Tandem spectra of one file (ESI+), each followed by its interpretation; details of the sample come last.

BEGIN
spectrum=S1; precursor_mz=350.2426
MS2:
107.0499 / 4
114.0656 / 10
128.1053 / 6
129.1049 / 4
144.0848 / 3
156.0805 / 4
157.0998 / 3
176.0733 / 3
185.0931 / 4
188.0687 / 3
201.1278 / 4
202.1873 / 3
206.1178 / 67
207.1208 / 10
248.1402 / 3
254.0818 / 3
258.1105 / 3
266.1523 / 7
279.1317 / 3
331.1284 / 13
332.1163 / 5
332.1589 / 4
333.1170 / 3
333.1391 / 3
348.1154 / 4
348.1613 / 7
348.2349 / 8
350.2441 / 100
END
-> Low-mass fragments fit 114.0656 C4H8N3O+. Formula: undetermined. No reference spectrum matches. It comes off at 1.7 min.

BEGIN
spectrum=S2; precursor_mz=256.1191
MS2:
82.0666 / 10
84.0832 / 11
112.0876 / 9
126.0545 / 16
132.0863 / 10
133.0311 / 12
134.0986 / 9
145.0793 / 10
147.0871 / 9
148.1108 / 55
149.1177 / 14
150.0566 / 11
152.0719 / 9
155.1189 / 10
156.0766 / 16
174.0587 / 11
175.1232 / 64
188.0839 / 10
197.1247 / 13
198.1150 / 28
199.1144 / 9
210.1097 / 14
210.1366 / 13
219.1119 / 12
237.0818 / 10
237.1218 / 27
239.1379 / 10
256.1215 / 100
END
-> Formula: undetermined. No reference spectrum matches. It comes off at 1.4 min.

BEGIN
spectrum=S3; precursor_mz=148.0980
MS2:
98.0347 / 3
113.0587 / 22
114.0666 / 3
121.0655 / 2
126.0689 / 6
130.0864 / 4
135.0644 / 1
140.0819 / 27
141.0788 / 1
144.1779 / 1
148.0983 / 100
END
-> Neutral losses: H2O to 130.0864. Low-mass fragments fit 130.0864 C6H12NO2+. Formula: undetermined. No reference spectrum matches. It comes off at 1.5 min.

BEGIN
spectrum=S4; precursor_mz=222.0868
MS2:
84.0800 / 3
86.0970 / 3
95.0495 / 3 "C6H7O+ loss of C4H5N3O2"
107.0484 / 2 "C7H7O+ loss of C3H5N3O2"
120.0801 / 11 "C8H10N+ loss of C2H2N2O3"
121.0705 / 2
129.1034 / 3
132.0585 / 3
134.0597 / 49 "C8H8NO+ loss of C2H4N2O2"
136.0790 / 3
137.0475 / 3
151.0928 / 3
158.0959 / 2
160.1137 / 3
161.0576 / 2
161.1084 / 2
162.0827 / 2
164.0791 / 2
166.0831 / 11
176.0786 / 2
177.1024 / 6
178.1048 / 4
178.1326 / 2
186.0947 / 3
203.0863 / 3
204.0755 / 20
205.0879 / 4
222.0873 / 100 "C10H12N3O3+ (precursor)"
END
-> Tentative composition C10H12N3O3+. (p = 0.57). It comes off at 1.4 min.
Ranked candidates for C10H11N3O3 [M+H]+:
phorbatopsin B, NC1=NC(=O)C(C(O)c2ccc(O)cc2)N1 0.21
none of these 0.79

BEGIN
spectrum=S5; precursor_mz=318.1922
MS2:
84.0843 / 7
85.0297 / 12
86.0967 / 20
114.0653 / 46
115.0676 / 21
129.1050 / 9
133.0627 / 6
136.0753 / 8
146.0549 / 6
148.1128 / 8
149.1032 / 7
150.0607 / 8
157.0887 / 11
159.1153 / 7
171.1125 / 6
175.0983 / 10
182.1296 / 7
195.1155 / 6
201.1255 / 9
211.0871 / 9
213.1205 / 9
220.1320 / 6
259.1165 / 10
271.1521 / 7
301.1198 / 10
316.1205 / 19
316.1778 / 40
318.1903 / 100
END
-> Low-mass fragments fit 86.0967 C5H12N+. Possible markers: 86.0967 (leucine or isoleucine immonium). Formula: undetermined. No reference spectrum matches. It comes off at 1.8 min.

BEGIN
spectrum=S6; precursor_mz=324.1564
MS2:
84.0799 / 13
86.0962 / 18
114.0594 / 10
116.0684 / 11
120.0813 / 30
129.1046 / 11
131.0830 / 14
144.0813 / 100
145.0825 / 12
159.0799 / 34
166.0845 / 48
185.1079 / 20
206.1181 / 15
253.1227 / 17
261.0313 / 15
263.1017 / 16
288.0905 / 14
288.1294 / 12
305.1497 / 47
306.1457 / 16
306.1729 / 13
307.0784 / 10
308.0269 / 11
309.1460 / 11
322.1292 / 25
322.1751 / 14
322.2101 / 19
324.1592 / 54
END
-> Neutral losses: H2O to 306.1457. Low-mass fragments fit 144.0813 C10H10N+, 120.0813 C8H10N+, 86.0962 C5H12N+. Possible markers: 120.0813 (phenylalanine immonium), 86.0962 (leucine or isoleucine immonium). Formula: undetermined. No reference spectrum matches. It comes off at 1.6 min.

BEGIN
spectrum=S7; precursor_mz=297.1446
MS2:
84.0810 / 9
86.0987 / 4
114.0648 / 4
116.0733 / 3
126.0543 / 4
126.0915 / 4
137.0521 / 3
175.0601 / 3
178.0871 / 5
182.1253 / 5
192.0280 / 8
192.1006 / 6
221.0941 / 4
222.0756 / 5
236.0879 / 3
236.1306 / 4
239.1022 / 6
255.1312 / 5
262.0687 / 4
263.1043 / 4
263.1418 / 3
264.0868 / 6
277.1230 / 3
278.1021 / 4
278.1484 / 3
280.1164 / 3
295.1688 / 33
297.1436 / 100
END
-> Tentative composition C14H21N2O5+. Another ion of the same compound would help confirm this. It comes off at 1.4 min.

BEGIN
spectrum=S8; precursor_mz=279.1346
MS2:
84.0847 / 5
86.0990 / 11
110.0711 / 7
116.0703 / 47 "C5H10NO2+ loss of C9H9NO2"
118.0606 / 7
119.0487 / 6 "C8H7O+ loss of C6H12N2O3"
120.0830 / 24
129.1009 / 6
136.0759 / 75 "C8H10NO+ loss of C6H9NO3"
137.0783 / 12
166.0897 / 13
174.0888 / 6
175.0814 / 5
204.0712 / 5
217.0967 / 6 "C12H13N2O2+ loss of C2H6O2"
234.0972 / 5
246.0740 / 9
260.1051 / 9
260.1450 / 11
261.1590 / 5
262.0832 / 6
262.1085 / 10 "C14H16NO4+ loss of NH3"
263.1031 / 6 "C13H15N2O4+ loss of CH4"
263.1509 / 7
272.1242 / 6
277.1483 / 8
277.1772 / 9
279.1338 / 100 "C14H19N2O4+ (precursor)"
END
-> Ion C14H19N2O4+, likely [M+H]+ of C14H18N2O4; structure open. (p = 0.82). It comes off at 1.4 min.
Ranked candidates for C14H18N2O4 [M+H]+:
tyrosyl-proline, NC(Cc1ccc(O)cc1)C(=O)N1CCCC1C(=O)O 0.10
none of these 0.90

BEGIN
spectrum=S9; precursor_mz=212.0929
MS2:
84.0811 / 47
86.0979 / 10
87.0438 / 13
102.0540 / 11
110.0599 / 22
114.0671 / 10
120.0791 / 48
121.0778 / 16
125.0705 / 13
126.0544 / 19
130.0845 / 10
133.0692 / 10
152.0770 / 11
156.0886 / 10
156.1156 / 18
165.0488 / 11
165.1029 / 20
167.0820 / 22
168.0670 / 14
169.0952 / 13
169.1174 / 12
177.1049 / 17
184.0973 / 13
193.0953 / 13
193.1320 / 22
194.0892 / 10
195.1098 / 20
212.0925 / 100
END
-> Neutral losses: CO to 184.0973. Low-mass fragments fit 110.0599 C6H8NO+, 87.0438 C4H7O2+, 84.0811 C5H10N+. Possible markers: 84.0811 (lysine or pipecolate immonium). Formula: undetermined. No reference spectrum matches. It comes off at 1.4 min.

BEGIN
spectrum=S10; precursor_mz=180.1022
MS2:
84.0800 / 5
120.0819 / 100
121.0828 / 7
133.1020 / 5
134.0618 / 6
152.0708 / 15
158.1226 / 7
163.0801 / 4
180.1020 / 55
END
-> Composition C10H14NO2+; not identified further. A better scan would help confirm this. It comes off at 1.6 min.

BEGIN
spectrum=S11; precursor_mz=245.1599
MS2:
84.0806 / 20 "C5H10N+ loss of C5H11N3O3"
86.0964 / 20 "C5H12N+ loss of C5H9N3O3"
107.0501 / 7 "C7H7O+ loss of C3H14N4O2"
114.0676 / 72
115.0844 / 5
120.0826 / 11
123.0416 / 6
126.0578 / 5
129.1030 / 8 "C6H13N2O+ loss of C4H8N2O2"
130.0649 / 4 "C9H8N+ loss of CH13N3O3"
133.0334 / 41
142.0907 / 5
143.0715 / 8
145.0795 / 5
159.0888 / 5
185.0713 / 5
198.9304 / 6
200.0762 / 5
202.0912 / 5
205.0838 / 5
209.1075 / 7
212.0992 / 7
213.0764 / 5
214.1338 / 5
221.1390 / 5
228.1281 / 7
229.1162 / 7
245.1604 / 100 "C10H21N4O3+ (precursor)"
END
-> Tentative composition C10H21N4O3+. A better scan would help confirm this. (p = 0.85). It comes off at 1.4 min.

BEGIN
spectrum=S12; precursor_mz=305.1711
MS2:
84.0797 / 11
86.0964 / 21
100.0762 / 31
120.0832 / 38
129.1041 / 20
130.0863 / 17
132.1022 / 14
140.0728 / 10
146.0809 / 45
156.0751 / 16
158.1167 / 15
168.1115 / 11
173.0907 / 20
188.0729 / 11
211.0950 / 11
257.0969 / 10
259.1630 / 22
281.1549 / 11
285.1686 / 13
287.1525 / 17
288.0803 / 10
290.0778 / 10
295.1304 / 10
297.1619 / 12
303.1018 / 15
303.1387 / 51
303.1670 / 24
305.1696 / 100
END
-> Tentative composition C13H25N2O6+. The call may need more than this one scan. It comes off at 1.5 min.

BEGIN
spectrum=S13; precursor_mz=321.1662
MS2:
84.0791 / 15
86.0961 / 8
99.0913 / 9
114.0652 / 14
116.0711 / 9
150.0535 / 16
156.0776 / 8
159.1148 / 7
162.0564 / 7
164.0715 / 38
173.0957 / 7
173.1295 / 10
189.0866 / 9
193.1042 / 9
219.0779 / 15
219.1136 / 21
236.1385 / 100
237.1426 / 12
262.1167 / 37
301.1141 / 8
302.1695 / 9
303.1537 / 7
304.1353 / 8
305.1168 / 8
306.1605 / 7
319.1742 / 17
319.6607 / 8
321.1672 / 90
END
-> Tentative composition C13H25N2O7+. The call may need more than this one scan. It comes off at 1.4 min.

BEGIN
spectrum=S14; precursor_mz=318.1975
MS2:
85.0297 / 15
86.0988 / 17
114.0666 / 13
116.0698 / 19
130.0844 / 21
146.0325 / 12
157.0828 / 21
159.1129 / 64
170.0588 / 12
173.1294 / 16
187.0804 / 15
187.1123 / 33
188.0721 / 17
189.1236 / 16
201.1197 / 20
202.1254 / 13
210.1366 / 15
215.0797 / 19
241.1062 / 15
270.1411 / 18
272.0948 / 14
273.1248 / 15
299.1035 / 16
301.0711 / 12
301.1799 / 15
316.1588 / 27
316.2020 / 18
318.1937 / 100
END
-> Low-mass fragments fit 159.1129 C7H15N2O2+, 114.0666 C4H8N3O+. Formula: undetermined. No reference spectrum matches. It comes off at 1.8 min.

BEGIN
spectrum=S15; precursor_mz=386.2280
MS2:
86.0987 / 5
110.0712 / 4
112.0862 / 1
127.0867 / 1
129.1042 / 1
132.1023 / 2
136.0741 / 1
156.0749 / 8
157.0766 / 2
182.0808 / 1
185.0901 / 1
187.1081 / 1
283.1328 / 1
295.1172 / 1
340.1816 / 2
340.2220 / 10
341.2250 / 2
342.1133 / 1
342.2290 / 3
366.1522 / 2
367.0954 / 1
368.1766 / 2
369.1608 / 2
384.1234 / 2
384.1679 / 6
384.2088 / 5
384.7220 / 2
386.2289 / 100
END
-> Neutral losses: CH2O2 to 340.2220. Low-mass fragments fit 132.1023 C6H14NO2+, 127.0867 C6H11N2O+, 110.0712 C5H8N3+. Possible markers: 110.0712 (histidine immonium). Formula: undetermined. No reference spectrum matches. It comes off at 1.6 min.

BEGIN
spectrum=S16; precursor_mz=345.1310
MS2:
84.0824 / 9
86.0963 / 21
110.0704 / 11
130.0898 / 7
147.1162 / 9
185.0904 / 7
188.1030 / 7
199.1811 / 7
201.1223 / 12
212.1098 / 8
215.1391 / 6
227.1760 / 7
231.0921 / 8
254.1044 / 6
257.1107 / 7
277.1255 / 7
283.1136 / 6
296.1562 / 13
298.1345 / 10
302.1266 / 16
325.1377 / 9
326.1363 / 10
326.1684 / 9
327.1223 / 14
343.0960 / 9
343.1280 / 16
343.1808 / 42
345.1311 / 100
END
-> Neutral losses: HNCO to 302.1266. Low-mass fragments fit 86.0963 C5H12N+. Possible markers: 86.0963 (leucine or isoleucine immonium). Formula: undetermined. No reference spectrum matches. It comes off at 1.5 min.

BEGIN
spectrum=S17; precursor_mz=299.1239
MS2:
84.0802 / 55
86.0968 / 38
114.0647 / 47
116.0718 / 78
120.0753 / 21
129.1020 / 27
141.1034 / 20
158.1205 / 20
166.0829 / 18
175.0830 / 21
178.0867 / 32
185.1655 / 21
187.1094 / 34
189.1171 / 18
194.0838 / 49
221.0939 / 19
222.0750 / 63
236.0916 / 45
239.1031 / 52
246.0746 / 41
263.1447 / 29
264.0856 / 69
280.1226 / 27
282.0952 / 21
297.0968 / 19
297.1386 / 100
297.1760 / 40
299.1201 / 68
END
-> Neutral losses: C2H4O2 to 239.1031. Low-mass fragments fit 129.1020 C6H13N2O+, 86.0968 C5H12N+, 84.0802 C5H10N+. Possible markers: 86.0968 (leucine or isoleucine immonium), 84.0802 (lysine or pipecolate immonium). Formula: undetermined. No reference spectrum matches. It comes off at 1.5 min.

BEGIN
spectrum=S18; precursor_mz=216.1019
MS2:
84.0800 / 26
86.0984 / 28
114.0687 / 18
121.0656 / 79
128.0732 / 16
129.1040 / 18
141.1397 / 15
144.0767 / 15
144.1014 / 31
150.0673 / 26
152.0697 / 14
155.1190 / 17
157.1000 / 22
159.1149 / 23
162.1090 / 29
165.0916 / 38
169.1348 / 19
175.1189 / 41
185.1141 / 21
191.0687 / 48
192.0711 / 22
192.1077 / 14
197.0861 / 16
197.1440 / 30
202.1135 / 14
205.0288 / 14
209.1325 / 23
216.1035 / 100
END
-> Ion C13H14NO2+, likely [M+H]+ of C13H13NO2; structure open. Much of the strong signal is not assigned to this ion. It comes off at 1.4 min.

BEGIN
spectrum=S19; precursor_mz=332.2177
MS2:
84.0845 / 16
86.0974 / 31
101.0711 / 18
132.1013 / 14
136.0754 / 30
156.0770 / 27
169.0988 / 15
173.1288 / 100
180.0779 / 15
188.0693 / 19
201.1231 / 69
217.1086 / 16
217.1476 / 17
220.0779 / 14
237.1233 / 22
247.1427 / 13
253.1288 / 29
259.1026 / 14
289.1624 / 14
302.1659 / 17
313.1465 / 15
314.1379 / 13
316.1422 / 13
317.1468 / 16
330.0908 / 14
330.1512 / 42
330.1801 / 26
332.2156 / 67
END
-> Low-mass fragments fit 173.1288 C8H17N2O2+, 156.0770 C6H10N3O2+, 136.0754 C8H10NO+, 101.0711 C4H9N2O+. Possible markers: 136.0754 (tyrosine immonium). Formula: undetermined. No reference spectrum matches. It comes off at 1.8 min.

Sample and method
Organism or sample type: Mus musculus
Acquired on: Bruker impact HD (Q-TOF)
Sample metadata: time: embryonic day 17.5; material: cecum
Dataset: Maternal and fetal metabolites during MIA (mouse) Streptomycin/control E17.5
